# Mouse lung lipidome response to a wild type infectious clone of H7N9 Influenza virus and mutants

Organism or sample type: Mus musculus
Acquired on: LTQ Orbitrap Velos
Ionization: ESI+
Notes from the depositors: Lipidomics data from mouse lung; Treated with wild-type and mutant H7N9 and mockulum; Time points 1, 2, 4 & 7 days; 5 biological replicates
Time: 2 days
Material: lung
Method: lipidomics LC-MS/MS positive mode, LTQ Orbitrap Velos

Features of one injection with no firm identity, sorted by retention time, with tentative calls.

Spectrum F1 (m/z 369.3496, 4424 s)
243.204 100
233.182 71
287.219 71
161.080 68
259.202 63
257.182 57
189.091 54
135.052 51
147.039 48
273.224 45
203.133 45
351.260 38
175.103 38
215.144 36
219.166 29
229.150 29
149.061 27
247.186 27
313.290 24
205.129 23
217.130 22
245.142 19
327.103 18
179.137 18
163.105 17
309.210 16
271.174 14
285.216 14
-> Ion formula C27H45+; adduct and structure open. A better scan would help confirm this. Some main peaks are unassigned, so the spectrum may be mixed.

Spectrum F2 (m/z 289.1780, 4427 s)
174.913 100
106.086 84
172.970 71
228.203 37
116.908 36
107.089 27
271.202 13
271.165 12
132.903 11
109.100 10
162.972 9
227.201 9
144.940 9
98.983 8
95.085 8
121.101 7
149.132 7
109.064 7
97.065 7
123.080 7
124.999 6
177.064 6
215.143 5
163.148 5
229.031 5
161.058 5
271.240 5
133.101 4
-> Tentative composition C18H25O3+. The call may need more than this one scan. Some main peaks are unassigned, so the spectrum may be mixed.

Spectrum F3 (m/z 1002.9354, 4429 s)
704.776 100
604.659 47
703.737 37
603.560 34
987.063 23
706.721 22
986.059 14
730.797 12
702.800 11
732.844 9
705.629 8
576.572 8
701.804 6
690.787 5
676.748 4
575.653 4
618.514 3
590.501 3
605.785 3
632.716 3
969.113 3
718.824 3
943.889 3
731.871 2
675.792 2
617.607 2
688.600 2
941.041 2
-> Tentative composition C64H124NO6+.

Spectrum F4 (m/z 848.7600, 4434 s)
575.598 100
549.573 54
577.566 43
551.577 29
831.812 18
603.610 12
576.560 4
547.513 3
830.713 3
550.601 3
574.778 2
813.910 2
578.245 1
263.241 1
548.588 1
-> Tentative composition C53H102NO6+. A better scan would help confirm this.

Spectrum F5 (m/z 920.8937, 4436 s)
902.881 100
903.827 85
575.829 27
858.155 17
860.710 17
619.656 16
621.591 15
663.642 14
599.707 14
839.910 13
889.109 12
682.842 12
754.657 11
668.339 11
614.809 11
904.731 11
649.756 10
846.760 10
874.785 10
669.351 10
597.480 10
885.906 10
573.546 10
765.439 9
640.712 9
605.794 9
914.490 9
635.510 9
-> Tentative composition C59H118NO5+.

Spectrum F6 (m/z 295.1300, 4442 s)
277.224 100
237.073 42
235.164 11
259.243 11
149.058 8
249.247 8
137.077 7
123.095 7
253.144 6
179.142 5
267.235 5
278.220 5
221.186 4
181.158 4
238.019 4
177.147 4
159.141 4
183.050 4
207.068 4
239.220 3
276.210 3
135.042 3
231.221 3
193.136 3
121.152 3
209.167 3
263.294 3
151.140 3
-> Tentative composition C19H19O3+. The call may need more than this one scan. Some main peaks are unassigned, so the spectrum may be mixed.

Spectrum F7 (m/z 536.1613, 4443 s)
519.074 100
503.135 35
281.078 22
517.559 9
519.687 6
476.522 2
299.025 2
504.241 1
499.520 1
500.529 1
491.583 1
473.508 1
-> Reads as siloxane background ion. A better scan would help confirm this. Estimated probability 0.93.

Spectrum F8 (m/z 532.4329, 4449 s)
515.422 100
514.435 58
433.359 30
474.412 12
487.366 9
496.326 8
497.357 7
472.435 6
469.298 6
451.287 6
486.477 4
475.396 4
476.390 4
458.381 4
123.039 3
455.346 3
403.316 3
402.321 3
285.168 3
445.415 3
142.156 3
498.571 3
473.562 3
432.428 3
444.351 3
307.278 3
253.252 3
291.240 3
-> Tentative composition C33H58NO4+. Some main peaks are unassigned, so the spectrum may be mixed.

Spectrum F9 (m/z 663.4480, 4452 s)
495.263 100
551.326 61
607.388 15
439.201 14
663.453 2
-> Likely Tris(2,4-di-tert-butylphenyl)phosphate, CC(C)(C)c1ccc(OP(=O)(Oc2ccc(C(C)(C)C)cc2C(C)(C)C)Oc2ccc(C(C)(C)C)cc2C(C)(C)C)c(C(C)(C)C)c1 (C42H63O4P, [M+H]+). Estimated probability 0.80.
Ranked candidates for C42H63O4P [M+H]+: Tris(2,4-di-tert-butylphenyl)phosphate, CC(C)(C)c1ccc(OP(=O)(Oc2ccc(C(C)(C)C)cc2C(C)(C)C)Oc2ccc(C(C)(C)C)cc2C(C)(C)C)c(C(C)(C)C)c1: 0.80; tris(3,5-ditert-butylphenyl) phosphate, CC(C)(C)c1cc(OP(=O)(Oc2cc(C(C)(C)C)cc(C(C)(C)C)c2)Oc2cc(C(C)(C)C)cc(C(C)(C)C)c2)cc(C(C)(C)C)c1: 0.04; something else: 0.16
Peak assignments: 439.201 = C26H32O4P+; 495.263 = C30H40O4P+; 551.326 = C34H48O4P+; 607.388 = C38H56O4P+; 663.453 = C42H64O4P+ precursor

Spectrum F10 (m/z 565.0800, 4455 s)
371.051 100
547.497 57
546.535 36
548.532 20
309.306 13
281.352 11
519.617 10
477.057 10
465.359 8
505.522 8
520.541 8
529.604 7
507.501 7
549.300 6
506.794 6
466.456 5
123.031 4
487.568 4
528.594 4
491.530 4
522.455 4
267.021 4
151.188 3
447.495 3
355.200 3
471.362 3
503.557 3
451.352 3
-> Tentative composition C16H27N2O16P2+. A better scan would help confirm this.

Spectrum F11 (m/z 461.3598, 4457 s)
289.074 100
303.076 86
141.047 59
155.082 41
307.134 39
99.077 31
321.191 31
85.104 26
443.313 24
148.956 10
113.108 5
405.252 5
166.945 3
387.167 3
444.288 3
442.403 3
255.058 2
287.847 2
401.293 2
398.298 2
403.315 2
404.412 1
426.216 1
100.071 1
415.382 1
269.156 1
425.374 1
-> Ion formula C29H49O4+; adduct and structure open. A better scan would help confirm this. Some main peaks are unassigned, so the spectrum may be mixed.

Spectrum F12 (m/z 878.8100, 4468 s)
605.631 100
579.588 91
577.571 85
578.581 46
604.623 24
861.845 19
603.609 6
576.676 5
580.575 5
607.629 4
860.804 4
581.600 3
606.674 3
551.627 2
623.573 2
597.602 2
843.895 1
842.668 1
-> Tentative composition C55H108NO6+. A better scan would help confirm this.

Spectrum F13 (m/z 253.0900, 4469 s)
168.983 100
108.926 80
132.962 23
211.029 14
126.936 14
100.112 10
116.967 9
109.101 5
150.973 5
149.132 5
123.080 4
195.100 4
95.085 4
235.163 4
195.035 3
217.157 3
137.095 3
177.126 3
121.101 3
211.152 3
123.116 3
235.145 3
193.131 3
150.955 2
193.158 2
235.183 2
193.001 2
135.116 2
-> Low-mass fragments fit 109.101 C8H13+. Formula: undetermined. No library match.

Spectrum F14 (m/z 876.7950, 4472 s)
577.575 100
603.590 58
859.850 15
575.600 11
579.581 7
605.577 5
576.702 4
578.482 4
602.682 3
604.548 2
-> Ion formula C55H106NO6+; adduct and structure open. Class: Glycerolipids. A better scan would help confirm this. Estimated probability 0.98.

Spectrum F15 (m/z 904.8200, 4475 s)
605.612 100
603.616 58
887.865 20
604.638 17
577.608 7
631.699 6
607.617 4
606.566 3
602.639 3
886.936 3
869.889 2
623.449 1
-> Ion formula C57H108NO6+; adduct and structure open. What was isolated is the M+2 isotope of that ion.

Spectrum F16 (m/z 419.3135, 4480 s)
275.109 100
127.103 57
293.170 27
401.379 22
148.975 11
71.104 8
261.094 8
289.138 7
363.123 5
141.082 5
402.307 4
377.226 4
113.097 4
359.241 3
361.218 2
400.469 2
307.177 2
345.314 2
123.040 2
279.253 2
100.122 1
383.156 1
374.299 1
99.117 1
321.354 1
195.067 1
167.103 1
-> Ion formula C26H43O4+; adduct and structure open. A better scan would help confirm this. Some main peaks are unassigned, so the spectrum may be mixed.

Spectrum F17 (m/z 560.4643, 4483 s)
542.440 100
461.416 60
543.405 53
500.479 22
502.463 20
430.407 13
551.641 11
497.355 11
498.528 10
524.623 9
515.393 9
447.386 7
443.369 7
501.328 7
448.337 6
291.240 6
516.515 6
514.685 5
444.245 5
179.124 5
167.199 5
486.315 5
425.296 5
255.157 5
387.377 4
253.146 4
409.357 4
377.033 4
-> Ion formula C35H62NO4+; adduct and structure open. A better scan would help confirm this.

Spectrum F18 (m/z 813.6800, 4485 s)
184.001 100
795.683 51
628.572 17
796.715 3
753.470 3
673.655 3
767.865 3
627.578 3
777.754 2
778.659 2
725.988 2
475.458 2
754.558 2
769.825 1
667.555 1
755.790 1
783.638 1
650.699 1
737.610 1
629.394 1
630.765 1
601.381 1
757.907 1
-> Tentative composition C47H94N2O6P+. A better scan would help confirm this.

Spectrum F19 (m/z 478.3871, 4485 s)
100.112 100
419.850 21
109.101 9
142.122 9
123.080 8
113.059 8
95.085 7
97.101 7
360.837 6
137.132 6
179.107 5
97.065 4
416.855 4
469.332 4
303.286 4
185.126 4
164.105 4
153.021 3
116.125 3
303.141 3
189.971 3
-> Tentative formulas, best first: C29H52NO4+ (56% of fragment height). Top candidate: [M+H]+ of C29H51NO4. If C29H52NO4+: fragment formulas: 142.122 C8H16NO+, 137.132 C10H17+, 123.080 C8H11O+, 113.059 C6H9O2+, 109.101 C8H13+, 100.112 C6H14N+, 97.101 C7H13+, 97.065 C6H9O+, 95.085 C7H11+. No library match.
